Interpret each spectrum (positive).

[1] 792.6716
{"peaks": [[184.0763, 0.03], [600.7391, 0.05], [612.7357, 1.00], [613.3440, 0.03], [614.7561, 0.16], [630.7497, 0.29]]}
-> Composition C48H90NO7+; not identified further. This scan alone may not settle the call. Much of the strong signal is not assigned to this ion. Eluted at 3675 s.

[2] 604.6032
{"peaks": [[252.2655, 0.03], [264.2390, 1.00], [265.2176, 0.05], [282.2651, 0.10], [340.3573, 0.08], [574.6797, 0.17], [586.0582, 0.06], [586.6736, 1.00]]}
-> Tentative composition C40H78NO2+. This scan alone may not settle the call. Much of the strong signal is not assigned to this ion. Eluted at 3684 s.

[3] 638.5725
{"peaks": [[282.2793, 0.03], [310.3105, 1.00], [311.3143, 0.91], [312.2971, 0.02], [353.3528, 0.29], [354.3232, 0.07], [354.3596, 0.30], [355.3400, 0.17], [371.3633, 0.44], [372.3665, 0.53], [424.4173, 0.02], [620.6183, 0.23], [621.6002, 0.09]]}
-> Tentative composition C39H76NO5+. Eluted at 3689 s.

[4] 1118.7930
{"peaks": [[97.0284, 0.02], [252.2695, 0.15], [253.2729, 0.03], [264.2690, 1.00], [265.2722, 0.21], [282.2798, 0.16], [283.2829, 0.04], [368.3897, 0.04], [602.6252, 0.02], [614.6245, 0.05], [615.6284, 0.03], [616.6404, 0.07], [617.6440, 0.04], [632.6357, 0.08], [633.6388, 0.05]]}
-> [M+H-H2O]+ of C60H113NO18; a weak lead is CCCCCCCCCCCCCC=CC(O)C(COC1OC(CO)C(OC2OC(CO)C(OC3OC(CO)C(O)C(O)C3O)C(O)C2O)C(O)C1O)NC(=O)CCCCCCCCCCCCCCCCCCCCCCC or something close to it. Likely class: Sphingolipids. (p = 0.53). Eluted at 3697 s.
Annotated peaks: m/z 632.6357 C42H82NO2+ | m/z 616.6404 C42H82NO+ | m/z 282.2798 C18H36NO+ | m/z 264.2690 C18H34N+ | m/z 252.2695 C17H34N+
Chance of each structure for C60H113NO18 [M+H-H2O]+: CCCCCCCCCCCCCC=CC(O)C(COC1OC(CO)C(OC2OC(CO)C(OC3OC(CO)C(O)C(O)C3O)C(O)C2O)C(O)C1O)NC(=O)CCCCCCCCCCCCCCCCCCCCCCC 25% | CCCCCCCCCCCCCC=CC(O)C(COC1OC(CO)C(O)C(OC2OC(CO)C(O)C(O)C2O)C1OC1OC(CO)C(O)C(O)C1O)NC(=O)CCCCCCCCCCCCCCCCCCCCCCC 7% | CCCCCCCCCCCCCC=CC(O)C(COC1OC(COC2OC(CO)C(OC3OC(CO)C(O)C(O)C3O)C(O)C2O)C(O)C(O)C1O)NC(=O)CCCCCCCCCCCCCCCCCCCCCCC 6% | iGb3Cer d18:1/24:0, CCCCCCCCCCCCCC=CC(O)C(COC1OC(CO)C(OC2OC(CO)C(O)C(OC3OC(CO)C(O)C(O)C3O)C2O)C(O)C1O)NC(=O)CCCCCCCCCCCCCCCCCCCCCCC 6% | other 56%

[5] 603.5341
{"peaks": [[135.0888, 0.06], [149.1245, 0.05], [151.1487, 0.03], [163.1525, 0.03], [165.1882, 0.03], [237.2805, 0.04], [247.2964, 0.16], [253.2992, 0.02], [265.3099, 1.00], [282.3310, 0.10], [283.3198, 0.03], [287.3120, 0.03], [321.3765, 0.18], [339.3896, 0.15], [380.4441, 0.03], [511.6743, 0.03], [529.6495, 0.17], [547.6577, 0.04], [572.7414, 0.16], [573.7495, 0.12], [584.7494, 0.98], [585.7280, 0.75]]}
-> Tentative composition C39H71O4+. Much of the strong signal is not assigned to this ion. Eluted at 3699 s.

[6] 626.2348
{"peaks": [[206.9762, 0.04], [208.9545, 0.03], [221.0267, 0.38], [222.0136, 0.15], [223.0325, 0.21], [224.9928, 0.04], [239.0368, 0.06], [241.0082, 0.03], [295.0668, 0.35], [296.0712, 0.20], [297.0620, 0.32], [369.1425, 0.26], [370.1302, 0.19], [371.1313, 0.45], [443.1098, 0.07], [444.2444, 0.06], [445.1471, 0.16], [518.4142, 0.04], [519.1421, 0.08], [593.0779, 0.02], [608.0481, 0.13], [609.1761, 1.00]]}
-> Reads as siloxane background ion. This scan alone may not settle the call. (p = 0.93). Eluted at 3701 s.

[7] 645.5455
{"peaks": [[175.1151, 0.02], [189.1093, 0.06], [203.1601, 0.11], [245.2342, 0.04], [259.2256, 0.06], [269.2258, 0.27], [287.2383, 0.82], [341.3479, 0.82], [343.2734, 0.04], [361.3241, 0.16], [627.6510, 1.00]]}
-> Tentative composition C41H73O5+. Much of the strong signal is not assigned to this ion. Eluted at 3702 s.

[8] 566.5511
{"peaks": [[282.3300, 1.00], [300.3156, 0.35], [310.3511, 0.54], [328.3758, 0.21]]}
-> Composition C36H72NO3+; not identified further. This scan alone may not settle the call. Eluted at 3704 s.

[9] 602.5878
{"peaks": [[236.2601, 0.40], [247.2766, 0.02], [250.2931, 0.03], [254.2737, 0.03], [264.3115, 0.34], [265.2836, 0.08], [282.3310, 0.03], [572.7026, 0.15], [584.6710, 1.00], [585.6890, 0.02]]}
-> Composition C40H76NO2+; not identified further. This scan alone may not settle the call. Much of the strong signal is not assigned to this ion. Eluted at 3706 s.

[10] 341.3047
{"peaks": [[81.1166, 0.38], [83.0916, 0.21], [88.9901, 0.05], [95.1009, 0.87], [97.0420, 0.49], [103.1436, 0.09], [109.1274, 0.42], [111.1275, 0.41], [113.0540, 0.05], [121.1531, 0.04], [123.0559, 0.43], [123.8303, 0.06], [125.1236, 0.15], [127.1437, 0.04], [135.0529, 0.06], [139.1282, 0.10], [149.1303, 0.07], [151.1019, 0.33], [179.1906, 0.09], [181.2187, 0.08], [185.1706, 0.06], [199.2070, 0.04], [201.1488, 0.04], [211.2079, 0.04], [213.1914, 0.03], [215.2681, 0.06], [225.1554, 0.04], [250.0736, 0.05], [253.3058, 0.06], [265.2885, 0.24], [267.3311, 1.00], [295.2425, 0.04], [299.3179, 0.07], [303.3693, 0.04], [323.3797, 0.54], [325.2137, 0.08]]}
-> Composition C21H41O3+; not identified further. This scan alone may not settle the call. Much of the strong signal is not assigned to this ion. Eluted at 3714 s.

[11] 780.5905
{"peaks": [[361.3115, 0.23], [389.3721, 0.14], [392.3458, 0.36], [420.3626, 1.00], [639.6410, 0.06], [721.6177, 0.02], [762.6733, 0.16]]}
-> Tentative composition C45H83NO7P+. This scan alone may not settle the call. (p = 0.70). Eluted at 3716 s.
Annotated peaks: m/z 420.3626 C30H46N+ | m/z 361.3115 C24H41O2+

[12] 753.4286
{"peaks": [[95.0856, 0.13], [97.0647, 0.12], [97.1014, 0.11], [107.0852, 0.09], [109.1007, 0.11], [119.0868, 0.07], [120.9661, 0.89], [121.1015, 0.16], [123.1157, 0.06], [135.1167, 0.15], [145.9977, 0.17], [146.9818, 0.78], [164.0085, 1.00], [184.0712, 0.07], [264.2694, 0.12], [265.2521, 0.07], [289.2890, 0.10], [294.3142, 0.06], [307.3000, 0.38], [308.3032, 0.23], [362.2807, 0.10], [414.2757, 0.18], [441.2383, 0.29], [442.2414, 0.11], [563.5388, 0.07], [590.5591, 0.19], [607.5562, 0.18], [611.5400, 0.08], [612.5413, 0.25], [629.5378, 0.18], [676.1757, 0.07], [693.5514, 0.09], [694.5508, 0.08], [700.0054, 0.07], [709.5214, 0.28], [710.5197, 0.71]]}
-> By mass alone: 135.1167 C10H15+, 121.1015 C9H13+, 109.1007 C8H13+, 107.0852 C8H11+, 97.1014 C7H13+, 97.0647 C6H9O+, 95.0856 C7H11+. Formula: undetermined. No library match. Eluted at 3723 s.

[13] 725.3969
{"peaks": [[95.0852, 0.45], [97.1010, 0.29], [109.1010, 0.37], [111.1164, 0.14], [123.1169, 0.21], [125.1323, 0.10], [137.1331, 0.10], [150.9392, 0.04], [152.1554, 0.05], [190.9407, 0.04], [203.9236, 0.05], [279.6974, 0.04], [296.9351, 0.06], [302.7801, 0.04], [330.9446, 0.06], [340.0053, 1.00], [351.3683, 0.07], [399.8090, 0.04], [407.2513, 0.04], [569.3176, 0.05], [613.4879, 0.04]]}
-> By mass alone: 137.1331 C10H17+, 125.1323 C9H17+, 123.1169 C9H15+, 111.1164 C8H15+, 109.1010 C8H13+, 97.1010 C7H13+, 95.0852 C7H11+. Formula: undetermined. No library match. Eluted at 3734 s.

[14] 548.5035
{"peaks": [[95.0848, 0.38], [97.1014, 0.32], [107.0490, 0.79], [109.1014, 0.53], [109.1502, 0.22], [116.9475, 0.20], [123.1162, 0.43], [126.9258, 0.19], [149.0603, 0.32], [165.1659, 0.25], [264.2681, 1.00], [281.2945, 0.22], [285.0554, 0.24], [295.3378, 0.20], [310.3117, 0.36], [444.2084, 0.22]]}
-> Tentative composition C35H66NO3+. This scan alone may not settle the call. (p = 0.71). Eluted at 3736 s.
Annotated peaks: m/z 310.3117 C20H40NO+ | m/z 264.2681 C18H34N+ | m/z 149.0603 C9H9O2+ | m/z 123.1162 C9H15+ | m/z 109.1014 C8H13+ | m/z 107.0490 C7H7O+ | m/z 97.1014 C7H13+ | m/z 95.0848 C7H11+
Chance of each structure for C35H62O3 [M+NH4]+: Irganox 1076, CCCCCCCCCCCCCCCCCCOC(=O)CCc1cc(C(C)(C)C)c(O)c(C(C)(C)C)c1 10% | hexacosyl 3-(4-hydroxyphenyl)propanoate, CCCCCCCCCCCCCCCCCCCCCCCCCCOC(=O)CCc1ccc(O)cc1 3% | other 87%

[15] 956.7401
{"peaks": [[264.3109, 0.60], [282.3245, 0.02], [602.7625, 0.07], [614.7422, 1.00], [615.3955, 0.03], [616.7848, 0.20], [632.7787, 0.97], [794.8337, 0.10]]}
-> Composition C54H102NO12+; not identified further. This scan alone may not settle the call. Eluted at 3744 s.

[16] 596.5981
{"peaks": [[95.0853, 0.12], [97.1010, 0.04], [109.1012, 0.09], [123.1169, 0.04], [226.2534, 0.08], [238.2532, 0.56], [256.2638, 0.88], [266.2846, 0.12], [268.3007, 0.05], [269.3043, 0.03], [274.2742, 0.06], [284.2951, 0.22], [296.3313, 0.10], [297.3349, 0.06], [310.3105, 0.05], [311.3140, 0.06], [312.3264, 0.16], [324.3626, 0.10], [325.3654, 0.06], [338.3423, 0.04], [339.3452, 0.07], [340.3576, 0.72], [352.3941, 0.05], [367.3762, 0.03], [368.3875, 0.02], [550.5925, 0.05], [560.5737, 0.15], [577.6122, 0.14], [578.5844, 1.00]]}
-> Likely the lipid Cer 38:0;O2 (C38H77NO3, [M+H]+). (p = 0.79). Eluted at 3758 s.
Annotated peaks: m/z 578.5844 C38H76NO2+ | m/z 550.5925 C37H76NO+ | m/z 352.3941 C24H50N+ | m/z 340.3576 C22H46NO+ | m/z 338.3423 C22H44NO+ | m/z 324.3626 C22H46N+ | m/z 312.3264 C20H42NO+ | m/z 310.3105 C20H40NO+ | m/z 296.3313 C20H42N+ | m/z 284.2951 C18H38NO+ | m/z 274.2742 C16H36NO2+ | m/z 268.3007 C18H38N+ | m/z 266.2846 C18H36N+ | m/z 256.2638 C16H34NO+ | m/z 238.2532 C16H32N+ | m/z 226.2534 C15H32N+ | m/z 123.1169 C9H15+ | m/z 109.1012 C8H13+ | m/z 95.0853 C7H11+

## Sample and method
Species: Homo sapiens
Mass spectrometer: LTQ Orbitrap Velos
Preparation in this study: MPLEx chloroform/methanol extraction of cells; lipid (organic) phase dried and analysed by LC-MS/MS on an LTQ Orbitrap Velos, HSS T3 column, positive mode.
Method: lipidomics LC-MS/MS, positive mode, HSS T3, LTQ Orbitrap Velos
Material: primary lung fibroblasts
Treatment: icMERS-CoV infection
Time: 36 h
Dataset: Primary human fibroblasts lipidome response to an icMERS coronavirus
